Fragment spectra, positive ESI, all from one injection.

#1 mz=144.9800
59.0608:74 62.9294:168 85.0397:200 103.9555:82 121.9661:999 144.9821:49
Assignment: Reads as inorganic or metal-containing ion. This scan alone may not settle the call. Estimated probability 0.76. RT = 5.2 min

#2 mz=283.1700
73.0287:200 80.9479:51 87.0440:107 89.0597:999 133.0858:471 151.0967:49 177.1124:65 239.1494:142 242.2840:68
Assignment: Fragments with one fitting formula: 89.0597 C4H9O2+, 87.0440 C4H7O2+, 73.0287 C3H5O2+. Commonly read as 89.0597 (polyethylene glycol unit), though other structures fit. No confident formula. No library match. RT = 5.2 min

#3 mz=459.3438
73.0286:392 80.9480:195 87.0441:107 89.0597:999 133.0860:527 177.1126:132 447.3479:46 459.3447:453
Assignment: Best ion formula, uncertain: C29H47O4+. This scan alone may not settle the call. Estimated probability 0.82. RT = 5.2 min.
Peaks: 73.0286: C3H5O2+; 87.0441: C4H7O2+; 459.3447: C29H47O4+ (precursor)

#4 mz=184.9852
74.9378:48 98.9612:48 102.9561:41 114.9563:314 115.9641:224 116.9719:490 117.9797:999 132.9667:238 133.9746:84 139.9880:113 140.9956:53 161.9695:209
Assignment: Reads as inorganic or metal-containing ion. Estimated probability 0.80. RT = 5.2 min

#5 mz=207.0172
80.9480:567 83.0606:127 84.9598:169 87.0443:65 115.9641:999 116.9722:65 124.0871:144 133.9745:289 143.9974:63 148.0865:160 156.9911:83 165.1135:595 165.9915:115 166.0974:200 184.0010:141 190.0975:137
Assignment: Fragments with one fitting formula: 87.0443 C4H7O2+, 83.0606 C4H7N2+. No confident formula. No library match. RT = 5.2 min

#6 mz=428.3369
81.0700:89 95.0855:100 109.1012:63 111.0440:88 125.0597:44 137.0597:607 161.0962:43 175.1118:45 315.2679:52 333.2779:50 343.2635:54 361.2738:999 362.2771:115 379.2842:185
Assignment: Likely formula C24H42O5 ([M+NH4]+, ion C24H46NO5+). Estimated probability 0.80. RT = 5.3 min.
Peaks: 81.0700: C6H9+; 95.0855: C7H11+; 109.1012: C8H13+; 111.0440: C6H7O2+; 125.0597: C7H9O2+; 137.0597: C8H9O2+; 161.0962: C11H13O+; 175.1118: C12H15O+; 315.2679: C22H35O+ loss of C2H11NO4; 333.2779: C22H37O2+ loss of C2H9NO3; 343.2635: C23H35O2+ loss of CH11NO3; 361.2738: C23H37O3+ loss of CH9NO2; 379.2842: C23H39O4+ loss of CH7NO

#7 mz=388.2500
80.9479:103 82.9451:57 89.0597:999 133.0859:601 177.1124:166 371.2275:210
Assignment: Likely formula C23H30O4 ([M+NH4]+, ion C23H34NO4+). This scan alone may not settle the call. Estimated probability 0.79. RT = 5.3 min

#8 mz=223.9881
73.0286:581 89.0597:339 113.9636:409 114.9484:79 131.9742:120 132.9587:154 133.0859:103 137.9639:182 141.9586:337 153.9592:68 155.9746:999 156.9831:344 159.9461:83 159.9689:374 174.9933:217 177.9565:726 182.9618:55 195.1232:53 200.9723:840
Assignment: Reads as inorganic or metal-containing ion. Estimated probability 0.80. RT = 5.3 min

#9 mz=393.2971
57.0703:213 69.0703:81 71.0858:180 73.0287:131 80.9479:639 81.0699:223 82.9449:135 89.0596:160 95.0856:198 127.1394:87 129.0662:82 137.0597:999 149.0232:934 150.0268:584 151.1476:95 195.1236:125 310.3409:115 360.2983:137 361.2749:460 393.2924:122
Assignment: Likely formula C24H40O4 ([M+H]+, ion C24H41O4+). Estimated probability 0.81. RT = 5.3 min.
Candidates for C24H40O4 [M+H]+, with the chance of each: (4-hydroxy-3-methoxyphenyl)methyl hexadecanoate, CCCCCCCCCCCCCCCC(=O)OCc1ccc(O)c(OC)c1 (0.14); CCCCCCCCCCCCCCCc1cc(OC)cc(O)c1C(=O)OC (in silico) (0.04); 2-(3,4-dihydroxyphenyl)ethyl hexadecanoate, CCCCCCCCCCCCCCCC(=O)OCCc1ccc(O)c(O)c1 (0.04); none of these (0.78)
Peaks: 57.0703: C4H9+; 69.0703: C5H9+; 71.0858: C5H11+; 73.0287: C3H5O2+; 81.0699: C6H9+; 95.0856: C7H11+; 137.0597: C8H9O2+; 149.0232: C8H5O3+; 151.1476: C11H19+; 361.2749: C23H37O3+ loss of CH4O

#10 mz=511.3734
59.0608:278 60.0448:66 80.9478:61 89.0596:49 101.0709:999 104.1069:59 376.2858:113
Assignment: Fragments with one fitting formula: 104.1069 C5H14NO+, 101.0709 C4H9N2O+, 60.0448 C2H6NO+, 59.0608 C2H7N2+. Tentative formulas, best first: C28H51N2O6+ (84% of fragment height). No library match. RT = 5.3 min

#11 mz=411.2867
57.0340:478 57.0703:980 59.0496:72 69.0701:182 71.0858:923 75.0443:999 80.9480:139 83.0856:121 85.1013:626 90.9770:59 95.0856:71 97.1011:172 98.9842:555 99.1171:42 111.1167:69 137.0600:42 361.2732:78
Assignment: Likely the lipid LPA O-17:0 (C20H43O6P, [M+H]+). Estimated probability 0.83. RT = 5.3 min.
Peaks: 57.0340: C3H5O+; 57.0703: C4H9+; 59.0496: C3H7O+; 69.0701: C5H9+; 71.0858: C5H11+; 75.0443: C3H7O2+; 83.0856: C6H11+; 85.1013: C6H13+; 95.0856: C7H11+; 97.1011: C7H13+; 98.9842: H4O4P+; 99.1171: C7H15+; 111.1167: C8H15+; 137.0600: C8H9O2+

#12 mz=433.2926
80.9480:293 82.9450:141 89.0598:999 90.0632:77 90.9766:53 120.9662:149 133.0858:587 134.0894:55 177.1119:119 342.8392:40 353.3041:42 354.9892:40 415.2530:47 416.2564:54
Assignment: Best ion formula, uncertain: C24H42NaO5+. Estimated probability 0.57. RT = 5.3 min

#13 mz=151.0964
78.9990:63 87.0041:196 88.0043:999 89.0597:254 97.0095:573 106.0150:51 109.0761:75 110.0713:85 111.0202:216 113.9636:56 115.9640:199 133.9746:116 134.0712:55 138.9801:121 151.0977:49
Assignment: Composition C6H15O4+; not identified further. Much of the strong signal is not assigned to this ion. RT = 5.3 min

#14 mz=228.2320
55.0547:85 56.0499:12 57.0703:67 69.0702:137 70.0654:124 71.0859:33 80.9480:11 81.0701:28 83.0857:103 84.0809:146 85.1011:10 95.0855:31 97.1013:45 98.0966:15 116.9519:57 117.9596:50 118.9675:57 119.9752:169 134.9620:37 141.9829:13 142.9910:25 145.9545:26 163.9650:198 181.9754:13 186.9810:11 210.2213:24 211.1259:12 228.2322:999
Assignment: Likely formula C14H29NO ([M+H]+, ion C14H30NO+). Estimated probability 0.89. RT = 5.4 min.
Peaks: 55.0547: C4H7+ loss of C10H23NO; 56.0499: C3H6N+ loss of C11H24O; 57.0703: C4H9+ loss of C10H21NO; 69.0702: C5H9+ loss of C9H21NO; 70.0654: C4H8N+ loss of C10H22O; 71.0859: C5H11+ loss of C9H19NO; 81.0701: C6H9+ loss of C8H21NO; 83.0857: C6H11+ loss of C8H19NO; 84.0809: C5H10N+ loss of C9H20O; 85.1011: C6H13+ loss of C8H17NO; 95.0855: C7H11+ loss of C7H19NO; 97.1013: C7H13+ loss of C7H17NO; 98.0966: C6H12N+ loss of C8H18O; 210.2213: C14H28N+ loss of H2O; 228.2322: C14H30NO+ (precursor)

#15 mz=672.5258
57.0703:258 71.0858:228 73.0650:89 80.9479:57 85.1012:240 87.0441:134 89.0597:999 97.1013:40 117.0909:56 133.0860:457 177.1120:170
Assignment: [M+NH4]+ of C34H70O11; a weak lead is CCCCCCCCCCCCCCOCCOCCOCCOCCOCCOCCOCCOCCOCCOCCO or something close to it. Estimated probability 0.60. RT = 5.4 min.
Candidates for C34H70O11 [M+NH4]+, with the chance of each: CCCCCCCCCCCCCCOCCOCCOCCOCCOCCOCCOCCOCCOCCOCCO (0.60); none of these (0.40)
Peaks: 57.0703: C4H9+; 71.0858: C5H11+; 73.0650: C4H9O+; 85.1012: C6H13+; 87.0441: C4H7O2+; 89.0597: C4H9O2+; 97.1013: C7H13+; 117.0909: C6H13O2+; 133.0860: C6H13O3+; 177.1120: C8H17O4+

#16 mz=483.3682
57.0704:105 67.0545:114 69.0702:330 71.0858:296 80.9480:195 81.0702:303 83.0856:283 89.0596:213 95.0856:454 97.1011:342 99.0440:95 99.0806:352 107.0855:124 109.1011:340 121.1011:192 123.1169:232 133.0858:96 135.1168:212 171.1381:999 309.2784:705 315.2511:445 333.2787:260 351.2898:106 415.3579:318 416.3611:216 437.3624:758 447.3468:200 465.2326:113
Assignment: Likely formula C28H50O6 ([M+H]+, ion C28H51O6+). Estimated probability 0.78. RT = 5.4 min.
Peaks: 57.0704: C4H9+; 67.0545: C5H7+; 69.0702: C5H9+; 71.0858: C5H11+; 81.0702: C6H9+; 83.0856: C6H11+; 95.0856: C7H11+; 97.1011: C7H13+; 99.0440: C5H7O2+; 99.0806: C6H11O+; 107.0855: C8H11+; 109.1011: C8H13+; 121.1011: C9H13+; 123.1169: C9H15+; 135.1168: C10H15+; 171.1381: C10H19O2+; 309.2784: C20H37O2+ loss of C8H14O4; 315.2511: C18H35O4+ loss of C10H16O2; 333.2787: C22H37O2+ loss of C6H14O4; 351.2898: C22H39O3+ loss of C6H12O3; 437.3624: C27H49O4+ loss of CH2O2; 447.3468: C28H47O4+ loss of 2 H2O

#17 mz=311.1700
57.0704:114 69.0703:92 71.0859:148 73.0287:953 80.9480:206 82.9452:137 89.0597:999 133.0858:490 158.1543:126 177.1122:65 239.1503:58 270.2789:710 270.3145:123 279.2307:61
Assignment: Likely formula C13H26O8 ([M+H]+, ion C13H27O8+). Estimated probability 0.75. RT = 5.4 min.
Candidates for C13H26O8 [M+H]+, with the chance of each: O=COCCOCCOCCOCCOCCOCCO (0.48); O=C(O)CCOCCOCCOCCOCCOCCO (0.04); none of these (0.48)
Peaks: 57.0704: C4H9+; 69.0703: C5H9+; 71.0859: C5H11+; 73.0287: C3H5O2+; 89.0597: C4H9O2+; 133.0858: C6H13O3+ loss of C7H14O5; 177.1122: C8H17O4+ loss of C5H10O4; 239.1503: C10H23O6+ loss of C3H4O2

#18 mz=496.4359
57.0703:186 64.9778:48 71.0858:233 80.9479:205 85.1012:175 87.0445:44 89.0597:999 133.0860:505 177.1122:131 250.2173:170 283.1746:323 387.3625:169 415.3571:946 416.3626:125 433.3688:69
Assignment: Best ion formula, uncertain: C30H58NO4+. Estimated probability 0.79. RT = 5.4 min.
Peaks: 57.0703: C4H9+; 71.0858: C5H11+; 85.1012: C6H13+; 87.0445: C4H7O2+; 250.2173: C16H28NO+; 387.3625: C27H47O+ loss of C3H11NO3; 415.3571: C28H47O2+ loss of C2H11NO2; 433.3688: C28H49O3+ loss of C2H9NO

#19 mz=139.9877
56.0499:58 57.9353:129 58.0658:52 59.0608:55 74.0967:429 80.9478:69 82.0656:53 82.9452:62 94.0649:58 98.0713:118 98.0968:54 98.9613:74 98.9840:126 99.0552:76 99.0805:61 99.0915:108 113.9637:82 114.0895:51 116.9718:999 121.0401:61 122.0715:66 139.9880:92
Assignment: Probably not a sample metabolite as such: nickel adduct ion, NiC4H6N2+. Estimated probability 0.60. RT = 5.4 min

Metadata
Source given for the study: environmental samples
MS platform: Q Exactive
Preparation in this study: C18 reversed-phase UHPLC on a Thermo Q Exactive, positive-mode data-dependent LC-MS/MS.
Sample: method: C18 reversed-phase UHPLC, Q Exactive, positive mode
Dataset: EMP 500 Metabolomics
Keywords: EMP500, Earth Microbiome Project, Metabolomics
